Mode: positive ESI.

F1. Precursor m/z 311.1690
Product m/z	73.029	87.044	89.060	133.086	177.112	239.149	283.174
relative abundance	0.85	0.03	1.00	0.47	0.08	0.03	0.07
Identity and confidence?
Likely O=COCCOCCOCCOCCOCCOCCO (C13H26O8, [M+H]+). Confidence 0.71. Retention time: 0.0 min.
Structure candidates for C13H26O8 [M+H]+, most likely first: O=COCCOCCOCCOCCOCCOCCO, p=71%; O=C(O)CCOCCOCCOCCOCCOCCO, p=3%; none of these, p=26%

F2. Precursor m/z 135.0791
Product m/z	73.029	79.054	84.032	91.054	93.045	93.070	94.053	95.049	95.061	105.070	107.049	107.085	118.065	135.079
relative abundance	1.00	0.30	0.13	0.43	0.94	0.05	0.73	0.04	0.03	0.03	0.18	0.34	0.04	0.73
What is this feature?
Neutral losses: CO to 107.085, C2H4 to 107.049. Fragments with one fitting formula: 107.085 C8H11+, 93.045 C5H5N2+, 91.054 C7H7+. Commonly read as 91.054 (benzyl or tropylium), though other structures fit. Retention time: 0.1 min.

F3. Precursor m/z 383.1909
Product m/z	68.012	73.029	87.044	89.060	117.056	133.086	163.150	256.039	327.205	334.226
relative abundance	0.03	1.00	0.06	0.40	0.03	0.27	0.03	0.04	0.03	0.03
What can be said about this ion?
Main product ions: 133.086 C6H13O3+, 89.060 C4H9O2+, 87.044 C4H7O2+, 73.029 C3H5O2+. Tentative composition C16H31O10+. Confidence 0.62. Retention time: 0.1 min.
Structure candidates for C16H30O10 [M+H]+, most likely first: O=C(O)CCOCCOCCOCCOCCOCCOCCC(=O)O, p=11%; O=COCCOCCOCCOCCOCCOCCOCCOC=O (in silico), p=5%; none of these, p=84%

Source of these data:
Instrument: Q Exactive
Study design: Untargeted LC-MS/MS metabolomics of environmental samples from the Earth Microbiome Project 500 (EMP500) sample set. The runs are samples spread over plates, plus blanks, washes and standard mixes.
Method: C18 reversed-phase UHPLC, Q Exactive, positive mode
Run type: blank
Data set: EMP 500 Metabolomics
